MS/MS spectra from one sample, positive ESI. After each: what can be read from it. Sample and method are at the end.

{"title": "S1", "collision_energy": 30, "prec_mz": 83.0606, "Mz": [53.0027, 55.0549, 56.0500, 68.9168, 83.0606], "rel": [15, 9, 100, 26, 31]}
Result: Ion C4H7N2+, likely [M+H]+ of C4H6N2; structure open. Estimated probability 0.72. Retention time: 11.4 min.
Peak assignments: 83.0606 precursor | 56.0500 C3H6N+ (HCN lost)
Structure candidates for C4H6N2 [M+H]+, most likely first: Fomepizole, Cc1cn[nH]c1: 0.23 | 4-methylimidazole, Cc1cnc[nH]1: 0.06 | 1-Methylimidazole, Cn1ccnc1: 0.05 | 2-Methylimidazole, Cc1ncc[nH]1: 0.04 | something else: 0.62

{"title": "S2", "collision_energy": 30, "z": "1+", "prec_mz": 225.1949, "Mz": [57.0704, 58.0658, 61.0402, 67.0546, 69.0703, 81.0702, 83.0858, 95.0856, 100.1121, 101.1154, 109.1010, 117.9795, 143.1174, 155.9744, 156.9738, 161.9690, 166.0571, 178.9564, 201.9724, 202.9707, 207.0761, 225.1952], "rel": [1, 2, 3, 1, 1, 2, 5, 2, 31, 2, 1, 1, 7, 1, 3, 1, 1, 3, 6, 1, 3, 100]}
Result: [M+H]+ of C13H24N2O, probably Dicyclohexylurea, O=C(NC1CCCCC1)NC1CCCCC1. Estimated probability 0.77. Retention time: 11.4 min.
Peak assignments: 225.1952 precursor | 143.1174 C7H15N2O+ (C6H10 lost) | 109.1010 C8H13+ | 100.1121 C6H14N+ | 95.0856 C7H11+ | 83.0858 C6H11+ | 81.0702 C6H9+ | 58.0658 C3H8N+
Structure candidates for C13H24N2O [M+H]+, most likely first: Dicyclohexylurea, O=C(NC1CCCCC1)NC1CCCCC1: 0.77 | something else: 0.23

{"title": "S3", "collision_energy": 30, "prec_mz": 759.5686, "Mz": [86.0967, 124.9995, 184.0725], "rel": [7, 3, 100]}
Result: Tentatively the lipid PC 34:2 (C42H80NO8P, [M+H]+). What was isolated is the M+1 isotope of that ion. Estimated probability 0.50. Retention time: 11.4 min.

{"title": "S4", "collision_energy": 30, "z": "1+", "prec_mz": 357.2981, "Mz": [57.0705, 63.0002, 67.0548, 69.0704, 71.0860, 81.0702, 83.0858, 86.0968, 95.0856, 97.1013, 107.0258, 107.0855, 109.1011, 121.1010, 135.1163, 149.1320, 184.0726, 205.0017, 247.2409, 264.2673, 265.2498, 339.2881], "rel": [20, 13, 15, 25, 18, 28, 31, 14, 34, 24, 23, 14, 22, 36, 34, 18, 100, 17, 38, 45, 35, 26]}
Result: Neutral losses: H2O to 339.2881. Low-mass fragments fit 149.1320 C11H17+, 135.1163 C10H15+, 121.1010 C9H13+, 109.1011 C8H13+, 107.0855 C8H11+, 97.1013 C7H13+, 95.0856 C7H11+, 86.0968 C5H12N+, 83.0858 C6H11+, 81.0702 C6H9+, 71.0860 C5H11+, 69.0704 C5H9+. Retention time: 11.4 min.

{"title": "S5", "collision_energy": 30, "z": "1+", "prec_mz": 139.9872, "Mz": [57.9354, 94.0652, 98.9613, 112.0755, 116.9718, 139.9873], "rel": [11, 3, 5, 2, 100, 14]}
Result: Likely inorganic or metal-containing ion. Estimated probability 0.80. Retention time: 11.4 min.

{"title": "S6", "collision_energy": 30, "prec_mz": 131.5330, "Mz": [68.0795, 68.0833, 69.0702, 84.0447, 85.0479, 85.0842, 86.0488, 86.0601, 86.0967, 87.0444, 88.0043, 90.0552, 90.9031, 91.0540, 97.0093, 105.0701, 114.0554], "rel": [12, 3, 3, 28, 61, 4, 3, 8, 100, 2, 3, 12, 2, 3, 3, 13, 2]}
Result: Unknown. Retention time: 11.4 min.

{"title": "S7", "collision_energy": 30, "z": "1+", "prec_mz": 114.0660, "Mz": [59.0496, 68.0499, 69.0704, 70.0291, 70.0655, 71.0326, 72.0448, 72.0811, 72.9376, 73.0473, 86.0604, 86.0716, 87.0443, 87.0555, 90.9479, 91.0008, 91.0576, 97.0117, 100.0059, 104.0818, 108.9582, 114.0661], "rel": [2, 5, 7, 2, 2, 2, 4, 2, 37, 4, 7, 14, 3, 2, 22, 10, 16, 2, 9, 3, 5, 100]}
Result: Ion formula C4H8N3O+; adduct and structure open. A better scan would help confirm this. The spectrum may be mixed. Retention time: 11.4 min.

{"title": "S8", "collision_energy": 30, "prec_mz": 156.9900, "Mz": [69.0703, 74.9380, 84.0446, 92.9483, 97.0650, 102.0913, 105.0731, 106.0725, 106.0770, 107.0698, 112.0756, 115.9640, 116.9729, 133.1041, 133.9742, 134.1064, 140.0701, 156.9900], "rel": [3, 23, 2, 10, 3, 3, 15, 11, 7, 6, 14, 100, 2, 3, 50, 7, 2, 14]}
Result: Likely inorganic or metal-containing ion. A better scan would help confirm this. Estimated probability 0.78. Retention time: 11.5 min.

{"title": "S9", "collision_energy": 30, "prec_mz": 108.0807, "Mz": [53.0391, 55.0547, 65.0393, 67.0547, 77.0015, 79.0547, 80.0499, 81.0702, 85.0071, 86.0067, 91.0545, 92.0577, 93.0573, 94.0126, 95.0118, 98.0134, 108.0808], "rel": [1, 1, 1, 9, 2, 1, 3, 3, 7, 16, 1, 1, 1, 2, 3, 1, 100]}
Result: Neutral losses: HCN to 81.0702, C2H4 to 80.0499. Low-mass fragments fit 81.0702 C6H9+, 80.0499 C5H6N+, 79.0547 C6H7+. Retention time: 11.5 min.

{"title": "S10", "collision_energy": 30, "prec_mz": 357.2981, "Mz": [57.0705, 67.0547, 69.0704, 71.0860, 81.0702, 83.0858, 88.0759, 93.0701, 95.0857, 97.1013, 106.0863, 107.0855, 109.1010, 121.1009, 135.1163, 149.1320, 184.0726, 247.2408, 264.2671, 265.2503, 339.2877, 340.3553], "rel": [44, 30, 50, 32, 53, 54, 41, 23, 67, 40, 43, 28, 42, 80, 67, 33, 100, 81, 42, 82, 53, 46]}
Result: Neutral losses: H2O to 339.2877. Low-mass fragments fit 149.1320 C11H17+, 135.1163 C10H15+, 121.1009 C9H13+, 109.1010 C8H13+, 107.0855 C8H11+, 106.0863 C4H12NO2+, 97.1013 C7H13+, 95.0857 C7H11+, 93.0701 C7H9+, 88.0759 C4H10NO+, 83.0858 C6H11+, 81.0702 C6H9+, 71.0860 C5H11+, 69.0704 C5H9+. Retention time: 11.5 min.

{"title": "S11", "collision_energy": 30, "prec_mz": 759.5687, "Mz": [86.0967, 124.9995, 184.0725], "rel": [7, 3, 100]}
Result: Tentatively the lipid PC 34:2 (C42H80NO8P, [M+H]+). What was isolated is the M+1 isotope of that ion. Estimated probability 0.50. Retention time: 11.5 min.

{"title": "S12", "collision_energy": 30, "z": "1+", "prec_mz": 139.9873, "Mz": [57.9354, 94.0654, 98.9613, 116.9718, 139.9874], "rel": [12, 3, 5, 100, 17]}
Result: Likely inorganic or metal-containing ion. Estimated probability 0.80. Retention time: 11.5 min.

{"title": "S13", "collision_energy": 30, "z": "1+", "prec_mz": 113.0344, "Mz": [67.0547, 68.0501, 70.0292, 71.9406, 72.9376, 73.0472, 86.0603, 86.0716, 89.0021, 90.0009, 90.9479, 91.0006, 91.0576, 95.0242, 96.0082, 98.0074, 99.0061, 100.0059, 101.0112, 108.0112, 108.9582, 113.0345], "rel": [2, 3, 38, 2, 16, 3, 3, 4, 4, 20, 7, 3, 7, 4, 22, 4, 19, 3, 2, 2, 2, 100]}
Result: [M+H]+ of C4H4N2O2; best candidate, uncertain: Uracil, O=c1cc[nH]c(=O)[nH]1. Retention time: 11.5 min.

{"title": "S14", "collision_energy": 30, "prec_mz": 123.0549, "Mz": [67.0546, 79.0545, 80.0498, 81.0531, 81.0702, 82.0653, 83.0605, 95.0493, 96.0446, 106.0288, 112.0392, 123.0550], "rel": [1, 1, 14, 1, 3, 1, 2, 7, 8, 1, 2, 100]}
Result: [M+H]+ of C6H6N2O; best candidate, uncertain: Nicotinamide, NC(=O)c1cccnc1. Class: Pyridines and derivatives. Estimated probability 0.57. Retention time: 11.5 min.
Peak assignments: 123.0550 precursor | 106.0288 C6H4NO+ (NH3 lost) | 96.0446 C5H6NO+ (HCN lost) | 80.0498 C5H6N+ (HNCO lost)
Structure candidates for C6H6N2O [M+H]+, most likely first: Nicotinamide, NC(=O)c1cccnc1: 0.57 | something else: 0.43

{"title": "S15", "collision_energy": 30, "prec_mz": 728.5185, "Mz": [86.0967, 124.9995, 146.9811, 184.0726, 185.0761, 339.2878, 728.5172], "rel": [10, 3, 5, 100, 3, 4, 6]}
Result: Ion formula probably C38H76NNaO8P+. Class: Glycerophospholipids. Estimated probability 0.87. Retention time: 11.5 min.
Peak assignments: 728.5172 precursor | 339.2878 C21H39O3+ | 146.9811 C2H5NaO4P+ | 86.0967 C5H12N+

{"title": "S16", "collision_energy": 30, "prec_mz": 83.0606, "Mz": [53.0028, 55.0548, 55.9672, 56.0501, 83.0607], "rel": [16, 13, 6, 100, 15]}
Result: Ion C4H7N2+, likely [M+H]+ of C4H6N2; structure open. Estimated probability 0.73. Retention time: 11.5 min.
Peak assignments: 83.0607 precursor | 56.0501 C3H6N+ (HCN lost)
Structure candidates for C4H6N2 [M+H]+, most likely first: Fomepizole, Cc1cn[nH]c1: 0.23 | 4-methylimidazole, Cc1cnc[nH]1: 0.06 | 1-Methylimidazole, Cn1ccnc1: 0.05 | 2-Methylimidazole, Cc1ncc[nH]1: 0.04 | something else: 0.62

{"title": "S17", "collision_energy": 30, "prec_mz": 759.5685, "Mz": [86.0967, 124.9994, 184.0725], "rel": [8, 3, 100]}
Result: Tentatively the lipid PC 34:2 (C42H80NO8P, [M+H]+). What was isolated is the M+1 isotope of that ion. Estimated probability 0.50. Retention time: 11.6 min.

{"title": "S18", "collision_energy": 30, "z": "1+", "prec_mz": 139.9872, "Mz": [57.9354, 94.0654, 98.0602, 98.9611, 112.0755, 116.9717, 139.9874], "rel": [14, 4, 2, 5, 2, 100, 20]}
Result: Likely inorganic or metal-containing ion. Estimated probability 0.80. Retention time: 11.6 min.

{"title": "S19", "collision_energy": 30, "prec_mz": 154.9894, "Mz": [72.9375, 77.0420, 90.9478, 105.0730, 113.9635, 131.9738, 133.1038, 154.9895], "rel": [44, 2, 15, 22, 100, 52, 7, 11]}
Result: Likely inorganic or metal-containing ion. Estimated probability 0.80. Retention time: 11.6 min.

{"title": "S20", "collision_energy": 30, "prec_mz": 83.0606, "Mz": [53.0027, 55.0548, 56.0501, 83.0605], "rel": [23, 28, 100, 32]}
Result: Ion C4H7N2+, likely [M+H]+ of C4H6N2; structure open. Estimated probability 0.73. Retention time: 11.6 min.
Peak assignments: 83.0605 precursor | 56.0501 C3H6N+ (HCN lost)
Structure candidates for C4H6N2 [M+H]+, most likely first: Fomepizole, Cc1cn[nH]c1: 0.23 | 4-methylimidazole, Cc1cnc[nH]1: 0.06 | 1-Methylimidazole, Cn1ccnc1: 0.05 | 2-Methylimidazole, Cc1ncc[nH]1: 0.04 | something else: 0.62

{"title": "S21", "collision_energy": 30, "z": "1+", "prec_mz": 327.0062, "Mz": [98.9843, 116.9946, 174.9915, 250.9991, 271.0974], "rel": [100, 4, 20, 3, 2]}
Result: Ion formula probably C9H19Cl3O4P+. Retention time: 11.6 min.

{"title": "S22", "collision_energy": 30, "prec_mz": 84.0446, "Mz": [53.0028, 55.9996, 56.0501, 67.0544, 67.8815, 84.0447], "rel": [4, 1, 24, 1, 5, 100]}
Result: Neutral losses: CO to 56.0501. The spectrum may be mixed. Retention time: 11.6 min.

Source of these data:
Organism or sample type: Homo sapiens
This injection: material: colorectal cancer cells; method: positive mode, HSS T3 reversed phase; treatment: nicotinamide 10 mM for 6 h, then pyruvate deprivation; genotype: SIRT3 knockdown (shSIRT3); strain: RKO; time: 72 h pyruvate deprivation
Dataset: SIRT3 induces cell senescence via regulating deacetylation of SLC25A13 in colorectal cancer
